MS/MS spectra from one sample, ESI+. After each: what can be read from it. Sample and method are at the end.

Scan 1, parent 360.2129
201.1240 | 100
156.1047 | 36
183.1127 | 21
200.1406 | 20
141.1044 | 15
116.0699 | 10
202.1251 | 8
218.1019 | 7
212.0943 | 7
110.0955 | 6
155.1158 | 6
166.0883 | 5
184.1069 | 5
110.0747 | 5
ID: C16H30N3O6+; most likely C16H29N3O6 as [M+H]+. No structure assigned. Retention 2.9 min.
Annotated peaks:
- 116.0699 C5H10NO2+
- 183.1127 C9H15N2O2+
- 200.1406 C9H18N3O2+
- 201.1240 C9H17N2O3+
- 218.1019 C9H16NO5+

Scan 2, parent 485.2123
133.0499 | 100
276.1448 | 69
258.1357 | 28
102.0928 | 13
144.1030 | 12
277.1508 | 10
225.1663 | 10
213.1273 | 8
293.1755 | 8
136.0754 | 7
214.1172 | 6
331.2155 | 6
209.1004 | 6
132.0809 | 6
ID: Low-mass fragments fit 144.1030 C7H14NO2+, 132.0809 C9H10N+, 102.0928 C5H12NO+. Retention 2.6 min.

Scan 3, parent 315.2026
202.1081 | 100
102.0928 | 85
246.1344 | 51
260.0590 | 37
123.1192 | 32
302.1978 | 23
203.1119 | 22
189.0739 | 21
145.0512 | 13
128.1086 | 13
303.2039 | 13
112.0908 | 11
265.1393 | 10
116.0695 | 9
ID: Low-mass fragments fit 102.0928 C5H12NO+. Candidate ion formulas, none certain: C14H27N4O4+ (67% of fragment height). Retention 2.7 min.

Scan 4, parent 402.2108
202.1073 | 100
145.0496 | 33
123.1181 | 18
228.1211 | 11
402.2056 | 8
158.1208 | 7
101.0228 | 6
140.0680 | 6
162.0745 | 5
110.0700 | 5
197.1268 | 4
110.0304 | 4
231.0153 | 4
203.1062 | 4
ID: Tentative composition C20H28N5O4+. A better scan would help confirm this. Retention 2.3 min.
Annotated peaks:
- 101.0228 C4H5O3+
- 123.1181 C9H15+
- 145.0496 C6H9O4+
- 202.1073 C9H16NO4+
- 228.1211 C9H16N4O3+•

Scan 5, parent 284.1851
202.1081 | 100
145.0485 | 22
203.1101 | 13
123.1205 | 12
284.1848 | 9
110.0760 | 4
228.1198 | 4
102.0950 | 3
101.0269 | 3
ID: Tentative composition C15H26NO4+. A better scan would help confirm this. Retention 2.9 min.
Annotated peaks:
- 202.1081 C9H16NO4+ loss of C6H10
- 284.1848 C15H26NO4+ (precursor)

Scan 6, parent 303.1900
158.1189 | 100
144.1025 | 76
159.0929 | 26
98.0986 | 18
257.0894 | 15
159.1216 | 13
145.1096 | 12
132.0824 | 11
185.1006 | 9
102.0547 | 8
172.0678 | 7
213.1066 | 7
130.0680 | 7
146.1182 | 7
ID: C14H27N2O5+; most likely C14H26N2O5 as [M+H]+. No structure assigned. A better scan would help confirm this. Retention 2.6 min.
Annotated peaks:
- 102.0547 C4H8NO2+
- 144.1025 C7H14NO2+
- 146.1182 C7H16NO2+
- 158.1189 C8H16NO2+
- 159.0929 C10H11N2+

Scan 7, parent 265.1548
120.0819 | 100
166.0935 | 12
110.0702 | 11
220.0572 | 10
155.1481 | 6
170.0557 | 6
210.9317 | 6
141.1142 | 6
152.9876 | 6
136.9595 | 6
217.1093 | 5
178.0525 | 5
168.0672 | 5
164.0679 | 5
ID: C14H21N2O3+; most likely C14H20N2O3 as [M+H]+. No structure assigned. Retention 1.5 min.
Annotated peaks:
- 120.0819 C8H10N+
- 168.0672 C8H10NO3+ loss of C6H11N
Ranked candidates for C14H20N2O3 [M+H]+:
- CC(C)(C)OC(=O)NC(Cc1ccccc1)C(N)=O, p=0.10
- Phenamide, CC(C)(N)CC(=O)NC(Cc1ccccc1)C(=O)O, p=0.04
- Phenylalanylvaline, CC(C)C(NC(=O)C(N)Cc1ccccc1)C(=O)O, p=0.03
- not listed, p=0.83

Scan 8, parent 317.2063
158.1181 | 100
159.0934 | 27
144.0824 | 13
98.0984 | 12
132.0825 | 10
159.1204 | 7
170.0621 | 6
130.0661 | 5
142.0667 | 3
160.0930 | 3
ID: C15H29N2O5+; most likely C15H28N2O5 as [M+H]+. No structure assigned. A better scan would help confirm this. Retention 3.1 min.
Annotated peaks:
- 130.0661 C9H8N+
- 158.1181 C8H16NO2+

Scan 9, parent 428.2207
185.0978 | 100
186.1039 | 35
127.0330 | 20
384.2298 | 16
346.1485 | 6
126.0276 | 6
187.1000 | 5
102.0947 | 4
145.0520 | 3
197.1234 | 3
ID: Tentative composition C28H30NO3+. Retention 3.0 min.
Annotated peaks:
- 185.0978 C13H13O+

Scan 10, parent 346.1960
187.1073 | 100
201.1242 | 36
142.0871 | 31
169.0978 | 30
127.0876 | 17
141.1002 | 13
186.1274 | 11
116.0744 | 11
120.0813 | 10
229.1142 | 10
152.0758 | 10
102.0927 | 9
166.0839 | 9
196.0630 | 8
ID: Tentative composition C15H28N3O6+. A better scan would help confirm this. Retention 2.5 min.
Annotated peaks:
- 102.0927 C5H12NO+
- 120.0813 C8H10N+
- 127.0876 C6H11N2O+
- 142.0871 C7H12NO2+
- 169.0978 C8H13N2O2+
- 186.1274 C13H16N+
- 187.1073 C8H15N2O3+
- 201.1242 C9H17N2O3+
Ranked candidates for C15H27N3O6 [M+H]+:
- Asp-Val-Leu, CC(C)CC(NC(=O)C(NC(=O)C(N)CC(=O)O)C(C)C)C(=O)O, p=0.10
- Asp-Val-Ile, CCC(C)C(NC(=O)C(NC(=O)C(N)CC(=O)O)C(C)C)C(=O)O, p=0.08
- not listed, p=0.82

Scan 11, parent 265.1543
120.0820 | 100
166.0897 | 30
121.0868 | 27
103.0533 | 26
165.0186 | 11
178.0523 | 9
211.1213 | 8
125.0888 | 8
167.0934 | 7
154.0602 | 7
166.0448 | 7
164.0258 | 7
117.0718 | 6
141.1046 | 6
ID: C14H21N2O3+; most likely C14H20N2O3 as [M+H]+. No structure assigned. A better scan would help confirm this. Retention 2.1 min.
Annotated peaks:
- 120.0820 C8H10N+

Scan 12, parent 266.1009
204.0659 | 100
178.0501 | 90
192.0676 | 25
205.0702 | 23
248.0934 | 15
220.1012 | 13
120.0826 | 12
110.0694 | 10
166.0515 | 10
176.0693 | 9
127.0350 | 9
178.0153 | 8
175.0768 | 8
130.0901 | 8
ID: [M+H]+ of C13H15NO5; best candidate, uncertain: Meyeroguilline A, O=C(O)CCCCN1Cc2c(O)cc(O)cc2C1=O. Retention 2.7 min.
Annotated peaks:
- 166.0515 C8H8NO3+
- 175.0768 C11H11O2+ loss of C2H5NO3
- 178.0501 C9H8NO3+ loss of C4H8O2
- 204.0659 C11H10NO3+ loss of C2H6O2
- 248.0934 C13H14NO4+ loss of H2O
Ranked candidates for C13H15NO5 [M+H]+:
- Meyeroguilline A, O=C(O)CCCCN1Cc2c(O)cc(O)cc2C1=O, p=0.60
- not listed, p=0.40

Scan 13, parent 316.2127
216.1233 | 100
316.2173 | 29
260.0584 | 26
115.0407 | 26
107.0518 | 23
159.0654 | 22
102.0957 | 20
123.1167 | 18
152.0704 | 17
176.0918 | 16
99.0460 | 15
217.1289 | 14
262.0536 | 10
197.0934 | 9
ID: [M+H]+ of C16H29NO5; best candidate, uncertain: COC(=O)CCC(=O)OCCN1C(C)(C)CC(O)CC1(C)C. A better scan would help confirm this. Retention 1.5 min.
Annotated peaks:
- 123.1167 C9H15+
- 152.0704 C8H10NO2+
- 159.0654 C7H11O4+
- 176.0918 C7H14NO4+
- 216.1233 C10H18NO4+
Ranked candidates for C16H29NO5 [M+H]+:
- COC(=O)CCC(=O)OCCN1C(C)(C)CC(O)CC1(C)C, p=0.57
- not listed, p=0.43

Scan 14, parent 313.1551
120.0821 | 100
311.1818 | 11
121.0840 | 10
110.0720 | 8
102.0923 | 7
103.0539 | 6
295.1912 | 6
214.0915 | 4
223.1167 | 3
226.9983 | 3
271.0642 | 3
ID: Tentatively Phe-Phe, NC(Cc1ccccc1)C(=O)NC(Cc1ccccc1)C(=O)O or a related isomer (C18H20N2O3, [M+H]+). Retention 3.1 min.
Annotated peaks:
- 102.0923 C5H12NO+
- 103.0539 C8H7+
- 120.0821 C8H10N+
Ranked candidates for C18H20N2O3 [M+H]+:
- Phe-Phe, NC(Cc1ccccc1)C(=O)NC(Cc1ccccc1)C(=O)O, p=0.57
- not listed, p=0.43

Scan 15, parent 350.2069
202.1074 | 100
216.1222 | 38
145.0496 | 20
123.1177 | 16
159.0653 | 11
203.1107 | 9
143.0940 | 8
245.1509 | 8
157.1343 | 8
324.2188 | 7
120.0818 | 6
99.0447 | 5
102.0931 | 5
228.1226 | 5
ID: Low-mass fragments fit 123.1177 C9H15+, 120.0818 C8H10N+. Retention 3.1 min.

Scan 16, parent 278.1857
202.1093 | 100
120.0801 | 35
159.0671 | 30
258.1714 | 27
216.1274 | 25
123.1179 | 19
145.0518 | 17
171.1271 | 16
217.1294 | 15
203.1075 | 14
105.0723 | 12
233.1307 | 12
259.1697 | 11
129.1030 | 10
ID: Low-mass fragments fit 123.1179 C9H15+. Retention 3.0 min.

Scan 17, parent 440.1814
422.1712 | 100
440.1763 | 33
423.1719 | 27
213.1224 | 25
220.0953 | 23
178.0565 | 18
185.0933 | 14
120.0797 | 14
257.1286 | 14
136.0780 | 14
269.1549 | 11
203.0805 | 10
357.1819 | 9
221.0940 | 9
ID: Tentative composition C23H26N3O6+. Retention 2.7 min.
Annotated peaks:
- 185.0933 C8H13N2O3+
- 221.0940 C11H13N2O3+
- 257.1286 C15H17N2O2+
- 269.1549 C18H21O2+
- 357.1819 C20H25N2O4+ loss of C3HNO2
- 422.1712 C23H24N3O5+ loss of H2O

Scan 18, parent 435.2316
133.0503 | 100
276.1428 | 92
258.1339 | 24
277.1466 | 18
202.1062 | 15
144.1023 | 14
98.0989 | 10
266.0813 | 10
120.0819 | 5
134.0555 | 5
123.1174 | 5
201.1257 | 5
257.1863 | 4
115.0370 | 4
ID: Low-mass fragments fit 123.1174 C9H15+, 120.0819 C8H10N+. Retention 3.0 min.

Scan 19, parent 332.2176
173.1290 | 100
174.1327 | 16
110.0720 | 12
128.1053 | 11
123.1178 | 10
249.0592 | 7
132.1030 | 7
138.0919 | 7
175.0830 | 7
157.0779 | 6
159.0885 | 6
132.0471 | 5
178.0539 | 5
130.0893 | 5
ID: C15H30N3O5+; most likely C15H29N3O5 as [M+H]+. No structure assigned. Retention 2.9 min.
Annotated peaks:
- 110.0720 C5H8N3+
- 123.1178 C9H15+
- 132.1030 C6H14NO2+
- 138.0919 C8H12NO+
- 173.1290 C8H17N2O2+
Ranked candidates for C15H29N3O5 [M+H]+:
- Ser-Ile-Ile, CCC(C)C(NC(=O)C(NC(=O)C(N)CO)C(C)CC)C(=O)O, p=0.14
- Ser-Leu-Leu, CC(C)CC(NC(=O)C(CC(C)C)NC(=O)C(N)CO)C(=O)O, p=0.12
- Thr-Val-Leu, CC(C)CC(NC(=O)C(NC(=O)C(N)C(C)O)C(C)C)C(=O)O, p=0.11
- Ser-Ile-Leu, CCC(C)C(NC(=O)C(N)CO)C(=O)NC(CC(C)C)C(=O)O, p=0.09
- Ser-Leu-Ile, CCC(C)C(NC(=O)C(CC(C)C)NC(=O)C(N)CO)C(=O)O, p=0.06
- not listed, p=0.48

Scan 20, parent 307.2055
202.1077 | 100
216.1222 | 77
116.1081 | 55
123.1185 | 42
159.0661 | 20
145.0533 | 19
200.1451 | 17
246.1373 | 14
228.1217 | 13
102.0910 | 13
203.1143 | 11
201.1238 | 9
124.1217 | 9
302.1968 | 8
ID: Low-mass fragments fit 116.1081 C6H14NO+. Retention 3.1 min.

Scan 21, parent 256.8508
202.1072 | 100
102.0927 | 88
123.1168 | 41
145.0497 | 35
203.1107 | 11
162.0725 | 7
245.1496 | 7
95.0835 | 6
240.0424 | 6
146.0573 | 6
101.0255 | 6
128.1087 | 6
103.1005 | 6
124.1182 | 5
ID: Not annotated. Retention 2.9 min.

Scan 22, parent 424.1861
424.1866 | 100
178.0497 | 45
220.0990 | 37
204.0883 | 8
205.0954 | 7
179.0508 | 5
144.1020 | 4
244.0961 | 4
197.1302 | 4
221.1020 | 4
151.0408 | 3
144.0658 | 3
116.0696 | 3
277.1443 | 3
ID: C23H26N3O5+; most likely C23H25N3O5 as [M+H]+. No structure assigned. Retention 2.9 min.
Annotated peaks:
- 144.0658 C6H10NO3+
- 144.1020 C7H14NO2+
- 178.0497 C9H8NO3+
- 197.1302 C10H17N2O2+
- 204.0883 C8H14NO5+
- 220.0990 C12H14NO3+
- 244.0961 C14H14NO3+
- 277.1443 C16H21O4+
- 424.1866 C23H26N3O5+ (precursor)

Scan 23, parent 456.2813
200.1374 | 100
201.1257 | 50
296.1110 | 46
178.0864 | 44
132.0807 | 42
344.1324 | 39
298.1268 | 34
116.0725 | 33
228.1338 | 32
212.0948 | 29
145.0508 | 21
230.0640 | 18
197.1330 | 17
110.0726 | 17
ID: C21H38N5O6+; most likely C21H37N5O6 as [M+H]+. No structure assigned. A better scan would help confirm this. Retention 3.1 min.
Annotated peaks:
- 132.0807 C9H10N+
- 178.0864 C10H12NO2+
- 197.1330 C15H17+
- 201.1257 C12H15N3+•
- 212.0948 C11H10N5+
- 228.1338 C10H18N3O3+
- 230.0640 C7H10N4O5+•
- 296.1110 C12H16N4O5+•
- 298.1268 C12H18N4O5+•
Ranked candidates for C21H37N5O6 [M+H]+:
- CC(C)CC(NC(=O)C(N)CC(N)=O)C(=O)NC(CC(C)C)C(=O)N1CCCC1C(=O)O (in silico), p=0.05
- CCC(C)C(NC(=O)C(N)CC(N)=O)C(=O)NC(CC(C)C)C(=O)N1CCCC1C(=O)O (in silico), p=0.04
- CCC(C)C(NC(=O)C(CC(C)C)NC(=O)C(N)CC(N)=O)C(=O)N1CCCC1C(=O)O (in silico), p=0.03
- not listed, p=0.88

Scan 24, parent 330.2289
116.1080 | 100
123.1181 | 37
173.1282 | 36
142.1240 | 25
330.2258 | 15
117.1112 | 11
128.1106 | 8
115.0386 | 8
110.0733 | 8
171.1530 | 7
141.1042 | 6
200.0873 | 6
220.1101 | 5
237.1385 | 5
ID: C17H32NO5+; most likely C17H31NO5 as [M+H]+. No structure assigned. A better scan would help confirm this. Retention 2.8 min.
Annotated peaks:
- 115.0386 C5H7O3+
- 116.1080 C6H14NO+
- 123.1181 C9H15+
- 142.1240 C8H16NO+
- 330.2258 C17H32NO5+ (precursor)

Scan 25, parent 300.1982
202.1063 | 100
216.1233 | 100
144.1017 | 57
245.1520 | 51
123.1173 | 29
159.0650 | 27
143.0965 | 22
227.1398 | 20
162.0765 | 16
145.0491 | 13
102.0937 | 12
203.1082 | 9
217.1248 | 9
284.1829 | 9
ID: Low-mass fragments fit 123.1173 C9H15+. Retention 2.7 min.

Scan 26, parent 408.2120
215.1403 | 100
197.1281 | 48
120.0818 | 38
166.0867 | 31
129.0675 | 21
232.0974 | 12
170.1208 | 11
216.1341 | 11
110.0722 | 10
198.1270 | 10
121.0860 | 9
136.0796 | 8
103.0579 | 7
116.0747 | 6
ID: Tentatively Glu-Ile-Phe, CCC(C)C(NC(=O)C(N)CCC(=O)O)C(=O)NC(Cc1ccccc1)C(=O)O or a related isomer (C20H29N3O6, [M+H]+). Class: Polypeptides. Retention 3.0 min.
Annotated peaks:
- 110.0722 C5H8N3+
- 120.0818 C8H10N+
- 166.0867 C9H12NO2+
- 197.1281 C10H17N2O2+
- 215.1403 C10H19N2O3+
- 216.1341 C9H18N3O3+
- 232.0974 C13H14NO3+
Ranked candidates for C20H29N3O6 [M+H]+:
- Glu-Ile-Phe, CCC(C)C(NC(=O)C(N)CCC(=O)O)C(=O)NC(Cc1ccccc1)C(=O)O, p=0.23
- Glu-Leu-Phe, CC(C)CC(NC(=O)C(N)CCC(=O)O)C(=O)NC(Cc1ccccc1)C(=O)O, p=0.05
- not listed, p=0.72

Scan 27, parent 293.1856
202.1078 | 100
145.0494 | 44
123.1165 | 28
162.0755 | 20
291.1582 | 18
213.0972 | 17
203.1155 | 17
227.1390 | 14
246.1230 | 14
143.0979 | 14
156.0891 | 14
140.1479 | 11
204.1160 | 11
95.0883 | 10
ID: Tentative composition C16H25N2O3+. A better scan would help confirm this. Much of the strong signal is not assigned to this ion. Retention 2.5 min.

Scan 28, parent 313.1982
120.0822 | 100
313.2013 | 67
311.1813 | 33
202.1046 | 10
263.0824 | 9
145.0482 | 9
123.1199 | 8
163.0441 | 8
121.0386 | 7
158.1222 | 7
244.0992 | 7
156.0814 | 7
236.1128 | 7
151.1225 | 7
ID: No annotation. Retention 3.1 min.

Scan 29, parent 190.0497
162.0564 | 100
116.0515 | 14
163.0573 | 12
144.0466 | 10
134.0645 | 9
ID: [M+H]+ of C10H7NO3; best candidate, uncertain: Kynurenic acid, O=C(O)c1cc(=O)c2ccccc2[nH]1. A better scan would help confirm this. Retention 1.2 min.
Annotated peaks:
- 162.0564 C9H8NO2+ loss of CO
Ranked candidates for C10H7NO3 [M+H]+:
- Kynurenic acid, O=C(O)c1cc(=O)c2ccccc2[nH]1, p=0.60
- 8-hydroxy-2-quinolinecarboxylic acid, O=C(O)c1ccc2cccc(O)c2n1, p=0.04
- not listed, p=0.36

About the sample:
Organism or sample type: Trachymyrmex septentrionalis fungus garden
Acquired on: maXis
Study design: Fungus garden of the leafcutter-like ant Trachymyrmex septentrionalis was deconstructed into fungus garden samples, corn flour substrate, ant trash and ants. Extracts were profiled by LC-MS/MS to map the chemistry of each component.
Material: fungus garden
Method: C18 reversed phase, ESI positive, maXis Q-TOF
Extract: dichloromethane:methanol 2:1
Study: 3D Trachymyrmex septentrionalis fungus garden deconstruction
